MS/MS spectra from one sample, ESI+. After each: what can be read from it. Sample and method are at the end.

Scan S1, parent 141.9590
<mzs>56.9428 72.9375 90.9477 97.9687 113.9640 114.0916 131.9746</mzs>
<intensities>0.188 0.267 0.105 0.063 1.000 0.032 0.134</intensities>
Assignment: Likely inorganic or metal-containing ion. (p = 0.80). Retention 1.2 min.

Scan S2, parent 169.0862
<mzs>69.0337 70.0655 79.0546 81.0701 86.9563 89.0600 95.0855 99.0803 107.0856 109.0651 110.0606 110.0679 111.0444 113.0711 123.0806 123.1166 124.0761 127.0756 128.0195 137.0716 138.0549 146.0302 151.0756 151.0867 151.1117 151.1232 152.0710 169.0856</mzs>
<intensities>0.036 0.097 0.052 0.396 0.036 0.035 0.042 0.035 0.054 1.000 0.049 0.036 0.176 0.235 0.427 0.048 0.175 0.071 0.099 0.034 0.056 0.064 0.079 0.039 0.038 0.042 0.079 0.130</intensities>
<ion>"" "" "C6H7+ loss of C3H6O3" "C6H9+ loss of C3H4O3" "" "" "C7H11+ loss of C2H2O3" "" "C8H11+ loss of CH2O3" "C7H9O+ loss of C2H4O2" "" "" "C6H7O2+ loss of C3H6O" "" "C8H11O+ loss of CH2O2" "" "" "C7H11O2+ loss of C2H2O" "" "" "" "" "C9H11O2+ loss of H2O" "" "" "" "" "precursor"</ion>
Assignment: C9H13O3+; most likely C9H12O3 as [M+H]+. No structure assigned. (p = 0.75). Retention 1.2 min.
Possible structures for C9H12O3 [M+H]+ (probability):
  3-methyl-2-(3-oxobutyl)-2H-furan-5-one, CC(=O)CCC1OC(=O)C=C1C: 8%
  CC(=O)CCC1=C(C)COC1=O (in silico): 3%
  not listed: 89%

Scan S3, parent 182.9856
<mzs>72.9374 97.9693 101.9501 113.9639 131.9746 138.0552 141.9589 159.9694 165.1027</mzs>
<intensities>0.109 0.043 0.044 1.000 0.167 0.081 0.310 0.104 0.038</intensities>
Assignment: Likely inorganic or metal-containing ion. (p = 0.80). Retention 1.3 min.

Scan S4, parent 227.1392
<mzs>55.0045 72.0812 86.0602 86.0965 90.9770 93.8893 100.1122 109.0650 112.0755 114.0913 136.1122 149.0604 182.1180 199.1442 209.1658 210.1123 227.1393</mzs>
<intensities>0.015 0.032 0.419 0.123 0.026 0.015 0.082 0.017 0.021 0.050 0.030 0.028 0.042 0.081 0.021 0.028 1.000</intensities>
<ion>"" "C4H10N+ loss of C7H9NO3" "C4H8NO+ loss of C7H11NO2" "C5H12N+ loss of C6H7NO3" "" "" "C6H14N+ loss of C5H5NO3" "C7H9O+ loss of C4H10N2O2" "C6H10NO+ loss of C5H9NO2" "C6H12NO+ loss of C5H7NO2" "C9H14N+ loss of C2H5NO3" "C9H9O2+ loss of C2H10N2O" "C10H16NO2+ loss of CH3NO" "C10H19N2O2+ loss of CO" "" "C11H16NO3+ loss of NH3" "precursor"</ion>
Assignment: Tentatively cyclo(L-Leu-L-4-Hyp), CC(C)CC1NC(=O)C2CC(O)CN2C1=O or a related isomer (C11H18N2O3, [M+H]+). Likely class: Carboxylic acids and derivatives. (p = 0.58). Retention 1.4 min.

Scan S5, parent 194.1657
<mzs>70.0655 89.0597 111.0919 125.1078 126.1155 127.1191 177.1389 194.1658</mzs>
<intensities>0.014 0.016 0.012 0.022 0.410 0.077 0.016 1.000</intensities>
<ion>"" "" "" "C7H13N2+ loss of C4H7N" "" "" "" "precursor"</ion>
Assignment: Ion formula probably C11H20N3+. This ion alone may not settle the call. (p = 0.76). Retention 1.4 min.

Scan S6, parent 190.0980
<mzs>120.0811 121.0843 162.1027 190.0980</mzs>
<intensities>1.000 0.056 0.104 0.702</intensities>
<ion>"C8H10N+ loss of C2H2N2O" "" "C9H12N3+ loss of CO" "precursor"</ion>
Assignment: Composition C10H12N3O+; not identified further. A better scan would help confirm this. (p = 0.91). Retention 1.4 min.

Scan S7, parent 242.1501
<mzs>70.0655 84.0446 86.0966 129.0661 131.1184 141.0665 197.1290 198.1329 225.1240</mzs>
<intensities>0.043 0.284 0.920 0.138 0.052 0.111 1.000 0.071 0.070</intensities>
<ion>"C4H8N+ loss of C7H12N2O3" "C4H6NO+ loss of C7H14N2O2" "C5H12N+ loss of C6H8N2O3" "C5H9N2O2+ loss of C6H11NO" "C6H15N2O+ loss of C5H5NO2" "C6H9N2O2+ loss of C5H11NO" "C10H17N2O2+ loss of CH3NO" "" "C11H17N2O3+ loss of NH3"</ion>
Assignment: Tentatively CC(C)CC1NC(=O)C(CCC(N)=O)NC1=O or a related isomer (C11H19N3O3, [M+H]+). (p = 0.51). Retention 1.5 min.
Possible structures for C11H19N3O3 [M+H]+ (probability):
  CC(C)CC1NC(=O)C(CCC(N)=O)NC1=O: 51%
  CC(C)CC(NC(=O)C1CCC(=O)N1)C(N)=O: 14%
  not listed: 35%

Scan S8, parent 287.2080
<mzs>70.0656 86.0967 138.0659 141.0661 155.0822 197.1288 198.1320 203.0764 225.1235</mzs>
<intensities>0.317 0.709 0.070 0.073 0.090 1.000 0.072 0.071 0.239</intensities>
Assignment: Candidate ion formulas, none certain: C13H27N4O3+, score 0.71. Top candidate: [M+H]+ of C13H26N4O3. Under C13H27N4O3+: main product ions: 197.1288 C10H17N2O2+, 155.0822 C7H11N2O2+, 141.0661 C6H9N2O2+, 138.0659 C6H8N3O+, 86.0967 C5H12N+, 70.0656 C4H8N+. Retention 1.5 min.

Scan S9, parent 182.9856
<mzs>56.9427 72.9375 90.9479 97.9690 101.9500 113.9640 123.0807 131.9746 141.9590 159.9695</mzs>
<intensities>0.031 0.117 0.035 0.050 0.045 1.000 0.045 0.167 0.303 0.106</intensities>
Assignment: Likely inorganic or metal-containing ion. (p = 0.80). Retention 1.6 min.

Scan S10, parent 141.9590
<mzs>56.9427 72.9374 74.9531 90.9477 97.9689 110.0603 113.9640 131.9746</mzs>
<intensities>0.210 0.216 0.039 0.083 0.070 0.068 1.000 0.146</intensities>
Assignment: Likely inorganic or metal-containing ion. (p = 0.80). Retention 1.6 min.

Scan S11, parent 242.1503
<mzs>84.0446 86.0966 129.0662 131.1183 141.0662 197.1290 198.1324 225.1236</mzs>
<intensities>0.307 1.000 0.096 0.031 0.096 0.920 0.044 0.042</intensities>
<ion>"C4H6NO+ loss of C7H14N2O2" "C5H12N+ loss of C6H8N2O3" "C5H9N2O2+ loss of C6H11NO" "" "C6H9N2O2+ loss of C5H11NO" "C10H17N2O2+ loss of CH3NO" "" "C11H17N2O3+ loss of NH3"</ion>
Assignment: Tentatively CC(C)CC1NC(=O)C(CCC(N)=O)NC1=O or a related isomer (C11H19N3O3, [M+H]+). Likely class: Carboxylic acids and derivatives. (p = 0.51). Retention 1.9 min.
Possible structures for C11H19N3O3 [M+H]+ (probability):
  CC(C)CC1NC(=O)C(CCC(N)=O)NC1=O: 51%
  CC(C)CC(NC(=O)C1CCC(=O)N1)C(N)=O: 14%
  not listed: 35%

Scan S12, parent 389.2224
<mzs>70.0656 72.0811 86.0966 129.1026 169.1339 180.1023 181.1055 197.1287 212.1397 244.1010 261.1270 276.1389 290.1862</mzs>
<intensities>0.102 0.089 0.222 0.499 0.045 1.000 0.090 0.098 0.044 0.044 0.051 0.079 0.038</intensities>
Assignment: Candidate ion formulas, none certain: C17H33N4O4S+, score 0.26. Fragments with one fitting formula: 129.1026 C6H13N2O+, 86.0966 C5H12N+, 72.0811 C4H10N+, 70.0656 C4H8N+. Retention 2.0 min.

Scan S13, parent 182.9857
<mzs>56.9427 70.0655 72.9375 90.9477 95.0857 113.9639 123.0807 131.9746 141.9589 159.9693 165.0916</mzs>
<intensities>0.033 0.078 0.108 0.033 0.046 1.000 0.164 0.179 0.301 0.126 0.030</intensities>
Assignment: Likely inorganic or metal-containing ion. (p = 0.80). Retention 2.1 min.

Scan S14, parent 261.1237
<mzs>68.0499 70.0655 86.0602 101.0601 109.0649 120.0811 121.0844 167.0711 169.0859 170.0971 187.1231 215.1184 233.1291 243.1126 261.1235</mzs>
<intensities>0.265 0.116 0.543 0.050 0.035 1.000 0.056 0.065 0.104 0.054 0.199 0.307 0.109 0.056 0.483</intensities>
<ion>"C4H6N+ loss of C10H11NO3" "C4H8N+ loss of C10H9NO3" "C4H8NO+ loss of C10H9NO2" "C5H9O2+ loss of C9H8N2O" "" "C8H10N+ loss of C6H7NO3" "" "C9H11O3+ loss of C5H6N2" "C9H13O3+ loss of C5H4N2" "C12H12N+ loss of C2H5NO3" "C12H15N2+ loss of C2H2O3" "C13H15N2O+ loss of CH2O2" "C13H17N2O2+ loss of CO" "C14H15N2O2+ loss of H2O" "precursor"</ion>
Assignment: [M+H]+ of C14H16N2O3; probably cyclo(-L-Phe-D-6-Hyp), O=C1C(Cc2ccccc2)N=C(O)C2(O)CCCN12 or a near isomer. Likely class: Carboxylic acids and derivatives. (p = 0.73). Retention 2.2 min.
Possible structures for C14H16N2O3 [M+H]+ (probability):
  cyclo(-L-Phe-D-6-Hyp), O=C1C(Cc2ccccc2)N=C(O)C2(O)CCCN12: 15%
  cyclo(Phe-4-Hyp), O=C1C(Cc2ccccc2)N=C(O)C2CC(O)CN12: 15%
  3S-hydroxylcyclo(S-Pro-S-Phe), O=C1NC(Cc2ccccc2)C(=O)N2C(O)CCC12: 8%
  not listed: 62%

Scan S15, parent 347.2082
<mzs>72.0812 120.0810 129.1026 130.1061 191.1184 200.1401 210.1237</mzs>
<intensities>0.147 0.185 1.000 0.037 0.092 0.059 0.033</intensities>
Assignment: Candidate ion formulas, none certain: C18H27N4O3+, score 0.71. Top candidate: [M+H]+ of C18H26N4O3. Under C18H27N4O3+: peaks explained: 200.1401 C9H18N3O2+, 191.1184 C11H15N2O+, 129.1026 C6H13N2O+, 120.0810 C8H10N+, 72.0812 C4H10N+. Retention 2.3 min.

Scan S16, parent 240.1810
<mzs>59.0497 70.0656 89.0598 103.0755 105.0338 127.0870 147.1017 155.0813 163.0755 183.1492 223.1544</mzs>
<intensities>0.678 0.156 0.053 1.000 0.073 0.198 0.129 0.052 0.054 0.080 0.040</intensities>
<ion>"C3H7O+ loss of C7H19NO4" "" "C4H9O2+ loss of C6H17NO3" "C5H11O2+ loss of C5H15NO3" "" "" "C7H15O3+ loss of C3H11NO2" "" "" "" ""</ion>
Assignment: [M+NH4]+ of C10H22O5, probably Tetraglyme, COCCOCCOCCOCCOC. Likely class: Organooxygen compounds. (p = 0.83). Retention 2.4 min.
Possible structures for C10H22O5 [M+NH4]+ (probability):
  Tetraglyme, COCCOCCOCCOCCOC: 83%
  not listed: 17%

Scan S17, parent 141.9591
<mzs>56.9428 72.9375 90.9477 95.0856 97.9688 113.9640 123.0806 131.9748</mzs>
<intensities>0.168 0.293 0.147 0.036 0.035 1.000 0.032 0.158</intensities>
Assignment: Likely iron adduct ion: FeC3H4NO2+. (p = 0.97). Retention 2.4 min.

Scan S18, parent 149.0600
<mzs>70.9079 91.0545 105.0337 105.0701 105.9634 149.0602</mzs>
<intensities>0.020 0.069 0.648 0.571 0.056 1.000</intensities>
<ion>"" "C7H7+ loss of C2H2O2" "C7H5O+ loss of C2H4O" "C8H9+ loss of CO2" "" "precursor"</ion>
Assignment: [M+H]+ of C9H8O2; best candidate, uncertain: Vinyl benzoate, C=COC(=O)c1ccccc1. (p = 0.67). Retention 2.6 min.
Possible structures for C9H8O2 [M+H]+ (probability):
  Vinyl benzoate, C=COC(=O)c1ccccc1: 67%
  Cinnamic acid, O=C(O)C=Cc1ccccc1: 4%
  not listed: 29%

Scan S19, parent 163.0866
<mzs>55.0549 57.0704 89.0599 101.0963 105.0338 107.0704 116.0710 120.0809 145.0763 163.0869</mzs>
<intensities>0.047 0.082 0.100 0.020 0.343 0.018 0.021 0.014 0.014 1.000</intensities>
<ion>"C4H7+ loss of C5H4N2O" "" "" "" "C7H5O+ loss of C2H6N2" "" "" "C8H10N+ loss of HNCO" "C9H9N2+ loss of H2O" "precursor"</ion>
Assignment: C9H11N2O+; most likely C9H10N2O as [M+H]+. No structure assigned. (p = 0.86). Retention 2.8 min.

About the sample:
Source: Homo sapiens
Acquired on: Q Exactive
Run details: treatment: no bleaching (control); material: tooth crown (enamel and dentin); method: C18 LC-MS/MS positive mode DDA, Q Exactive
Dataset: phase 3 300 human teeth samples
